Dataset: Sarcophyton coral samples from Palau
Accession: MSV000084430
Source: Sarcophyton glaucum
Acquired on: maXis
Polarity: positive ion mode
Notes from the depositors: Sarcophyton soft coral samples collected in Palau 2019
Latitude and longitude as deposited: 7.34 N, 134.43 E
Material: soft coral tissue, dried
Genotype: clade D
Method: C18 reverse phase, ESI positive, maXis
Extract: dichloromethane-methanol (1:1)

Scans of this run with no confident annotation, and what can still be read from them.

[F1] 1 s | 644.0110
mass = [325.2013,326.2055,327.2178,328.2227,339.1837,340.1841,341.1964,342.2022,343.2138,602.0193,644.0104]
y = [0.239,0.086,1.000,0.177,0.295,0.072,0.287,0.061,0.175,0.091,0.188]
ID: Likely inorganic or metal-containing ion. This scan alone may not settle the call. (p = 0.78)

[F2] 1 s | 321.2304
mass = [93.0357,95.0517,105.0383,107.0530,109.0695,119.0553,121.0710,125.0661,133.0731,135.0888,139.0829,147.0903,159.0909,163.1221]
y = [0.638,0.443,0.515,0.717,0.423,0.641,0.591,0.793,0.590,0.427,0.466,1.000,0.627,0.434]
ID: Unassigned.

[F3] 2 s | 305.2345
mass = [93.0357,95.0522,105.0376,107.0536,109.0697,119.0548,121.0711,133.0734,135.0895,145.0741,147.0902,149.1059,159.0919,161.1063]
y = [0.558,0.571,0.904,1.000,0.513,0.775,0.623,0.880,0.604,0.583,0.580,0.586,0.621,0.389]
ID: Not annotated.

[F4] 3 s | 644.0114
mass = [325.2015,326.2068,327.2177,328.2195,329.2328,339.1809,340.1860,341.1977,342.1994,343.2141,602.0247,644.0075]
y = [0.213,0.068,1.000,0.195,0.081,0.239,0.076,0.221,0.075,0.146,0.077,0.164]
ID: Likely inorganic or metal-containing ion. This scan alone may not settle the call. (p = 0.78)

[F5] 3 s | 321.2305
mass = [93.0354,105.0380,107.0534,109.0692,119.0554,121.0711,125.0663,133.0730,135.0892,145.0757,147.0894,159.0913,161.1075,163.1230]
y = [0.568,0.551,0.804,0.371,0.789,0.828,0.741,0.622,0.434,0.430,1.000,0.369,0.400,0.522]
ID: Low-mass fragments fit 163.1230 C10H15N2+.

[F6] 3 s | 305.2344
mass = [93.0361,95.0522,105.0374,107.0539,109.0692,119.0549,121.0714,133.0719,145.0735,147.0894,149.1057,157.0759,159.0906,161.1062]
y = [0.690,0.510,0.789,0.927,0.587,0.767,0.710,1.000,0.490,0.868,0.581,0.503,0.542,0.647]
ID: No annotation.

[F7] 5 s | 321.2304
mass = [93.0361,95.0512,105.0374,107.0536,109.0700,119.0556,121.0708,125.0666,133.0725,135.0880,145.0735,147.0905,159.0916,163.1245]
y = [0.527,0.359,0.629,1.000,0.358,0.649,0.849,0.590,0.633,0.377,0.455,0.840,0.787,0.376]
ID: No confident match or formula.

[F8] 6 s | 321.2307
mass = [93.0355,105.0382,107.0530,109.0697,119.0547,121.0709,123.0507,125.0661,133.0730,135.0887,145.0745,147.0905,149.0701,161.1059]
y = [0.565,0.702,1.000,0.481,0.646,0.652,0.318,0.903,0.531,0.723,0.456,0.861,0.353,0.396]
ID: Unknown.

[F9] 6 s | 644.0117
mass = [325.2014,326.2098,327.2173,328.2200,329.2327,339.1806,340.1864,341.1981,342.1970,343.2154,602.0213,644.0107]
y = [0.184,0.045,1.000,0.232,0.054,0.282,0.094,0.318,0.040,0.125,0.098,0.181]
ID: Likely inorganic or metal-containing ion. This scan alone may not settle the call. (p = 0.78)

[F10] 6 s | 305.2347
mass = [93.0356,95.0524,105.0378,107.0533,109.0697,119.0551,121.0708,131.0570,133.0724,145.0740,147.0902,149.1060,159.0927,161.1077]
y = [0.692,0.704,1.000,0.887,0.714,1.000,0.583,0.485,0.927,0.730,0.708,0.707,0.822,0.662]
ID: Not annotated.

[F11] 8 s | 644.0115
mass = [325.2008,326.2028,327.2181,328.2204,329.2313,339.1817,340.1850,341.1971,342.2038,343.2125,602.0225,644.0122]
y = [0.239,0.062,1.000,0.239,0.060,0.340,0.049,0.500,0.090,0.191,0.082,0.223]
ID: Likely inorganic or metal-containing ion. This scan alone may not settle the call. (p = 0.78)

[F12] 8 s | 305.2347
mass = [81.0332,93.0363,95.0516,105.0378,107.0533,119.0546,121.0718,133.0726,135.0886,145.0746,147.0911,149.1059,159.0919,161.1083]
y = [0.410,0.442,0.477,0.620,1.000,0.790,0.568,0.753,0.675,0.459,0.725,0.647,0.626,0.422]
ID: Low-mass fragments fit 81.0332 C5H5O+.

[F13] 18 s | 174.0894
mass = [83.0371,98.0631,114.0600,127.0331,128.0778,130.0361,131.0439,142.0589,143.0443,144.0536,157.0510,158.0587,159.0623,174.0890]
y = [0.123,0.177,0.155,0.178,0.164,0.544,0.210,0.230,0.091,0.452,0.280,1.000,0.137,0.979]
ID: Unknown.

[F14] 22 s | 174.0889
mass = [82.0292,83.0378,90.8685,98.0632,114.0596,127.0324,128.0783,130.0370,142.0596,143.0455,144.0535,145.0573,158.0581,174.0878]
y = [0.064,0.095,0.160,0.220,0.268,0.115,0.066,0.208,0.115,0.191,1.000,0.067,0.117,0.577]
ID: Neutral losses: CH5N to 143.0455. Low-mass fragments fit 143.0455 C5H7N2O3+, 82.0292 C4H4NO+.

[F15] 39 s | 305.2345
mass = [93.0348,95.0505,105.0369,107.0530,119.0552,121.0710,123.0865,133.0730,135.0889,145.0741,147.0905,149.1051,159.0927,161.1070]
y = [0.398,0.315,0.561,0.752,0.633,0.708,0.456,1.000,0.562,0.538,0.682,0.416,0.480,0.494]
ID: Not annotated.

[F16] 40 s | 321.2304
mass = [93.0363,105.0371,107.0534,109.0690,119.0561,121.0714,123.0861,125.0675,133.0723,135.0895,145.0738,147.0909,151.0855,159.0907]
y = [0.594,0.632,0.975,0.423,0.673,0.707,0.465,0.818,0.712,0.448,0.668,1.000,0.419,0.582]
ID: Not annotated.

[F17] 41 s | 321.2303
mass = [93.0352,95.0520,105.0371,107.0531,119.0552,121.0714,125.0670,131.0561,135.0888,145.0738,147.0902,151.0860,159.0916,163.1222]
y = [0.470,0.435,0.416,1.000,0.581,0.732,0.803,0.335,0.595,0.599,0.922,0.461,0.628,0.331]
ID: No annotation.

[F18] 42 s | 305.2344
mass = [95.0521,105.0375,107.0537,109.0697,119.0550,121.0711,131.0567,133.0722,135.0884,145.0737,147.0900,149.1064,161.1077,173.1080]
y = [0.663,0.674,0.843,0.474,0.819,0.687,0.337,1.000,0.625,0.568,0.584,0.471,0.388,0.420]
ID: Unknown.

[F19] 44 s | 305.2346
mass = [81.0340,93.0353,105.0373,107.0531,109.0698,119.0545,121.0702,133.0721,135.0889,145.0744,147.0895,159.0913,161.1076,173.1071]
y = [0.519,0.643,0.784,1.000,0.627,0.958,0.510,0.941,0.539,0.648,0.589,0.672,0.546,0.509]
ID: Low-mass fragments fit 81.0340 C5H5O+.

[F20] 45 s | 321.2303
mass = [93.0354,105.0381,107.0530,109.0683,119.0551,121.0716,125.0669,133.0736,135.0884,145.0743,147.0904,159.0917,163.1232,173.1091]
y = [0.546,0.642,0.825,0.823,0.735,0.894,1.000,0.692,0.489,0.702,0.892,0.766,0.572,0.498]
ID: Low-mass fragments fit 163.1232 C10H15N2+.

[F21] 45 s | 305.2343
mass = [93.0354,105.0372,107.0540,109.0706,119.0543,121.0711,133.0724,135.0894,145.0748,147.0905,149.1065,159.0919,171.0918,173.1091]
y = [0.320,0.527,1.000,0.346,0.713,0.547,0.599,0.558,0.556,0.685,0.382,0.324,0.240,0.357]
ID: No annotation.

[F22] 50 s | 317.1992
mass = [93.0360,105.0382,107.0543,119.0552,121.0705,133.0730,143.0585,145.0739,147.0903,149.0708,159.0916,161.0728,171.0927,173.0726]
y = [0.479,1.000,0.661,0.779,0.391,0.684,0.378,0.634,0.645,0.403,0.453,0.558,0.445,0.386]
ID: Unassigned.

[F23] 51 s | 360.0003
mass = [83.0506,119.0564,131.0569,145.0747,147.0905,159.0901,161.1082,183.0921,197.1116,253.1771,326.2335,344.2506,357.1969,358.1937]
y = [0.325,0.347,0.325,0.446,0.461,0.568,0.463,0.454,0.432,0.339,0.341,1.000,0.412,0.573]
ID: No confident match or formula.

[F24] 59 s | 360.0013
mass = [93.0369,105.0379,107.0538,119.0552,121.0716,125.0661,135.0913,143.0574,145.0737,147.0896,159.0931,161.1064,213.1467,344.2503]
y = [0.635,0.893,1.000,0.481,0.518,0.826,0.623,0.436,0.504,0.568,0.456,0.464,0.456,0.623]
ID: Unknown.

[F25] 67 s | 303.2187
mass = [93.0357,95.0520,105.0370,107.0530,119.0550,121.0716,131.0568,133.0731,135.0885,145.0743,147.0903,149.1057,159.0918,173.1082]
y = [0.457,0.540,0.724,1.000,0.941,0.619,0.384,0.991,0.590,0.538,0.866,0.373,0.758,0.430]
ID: Unassigned.

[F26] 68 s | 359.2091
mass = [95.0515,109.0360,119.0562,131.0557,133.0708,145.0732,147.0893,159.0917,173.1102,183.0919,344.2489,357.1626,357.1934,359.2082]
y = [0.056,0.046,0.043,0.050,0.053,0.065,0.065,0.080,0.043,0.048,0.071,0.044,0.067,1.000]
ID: Unknown.

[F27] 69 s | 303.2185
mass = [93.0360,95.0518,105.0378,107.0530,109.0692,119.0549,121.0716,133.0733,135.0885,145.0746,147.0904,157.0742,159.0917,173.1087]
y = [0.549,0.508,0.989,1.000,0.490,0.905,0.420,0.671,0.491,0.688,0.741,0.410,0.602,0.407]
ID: No annotation.

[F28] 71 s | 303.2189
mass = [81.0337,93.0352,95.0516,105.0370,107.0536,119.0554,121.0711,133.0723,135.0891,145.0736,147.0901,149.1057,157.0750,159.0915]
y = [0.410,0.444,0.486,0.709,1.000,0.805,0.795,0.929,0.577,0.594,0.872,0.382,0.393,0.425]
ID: Low-mass fragments fit 81.0337 C5H5O+.

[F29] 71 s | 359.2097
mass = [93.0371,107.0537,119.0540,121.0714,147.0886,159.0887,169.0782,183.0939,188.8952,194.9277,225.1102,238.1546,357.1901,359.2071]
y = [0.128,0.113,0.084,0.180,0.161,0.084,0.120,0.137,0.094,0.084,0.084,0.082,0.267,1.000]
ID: Not annotated.
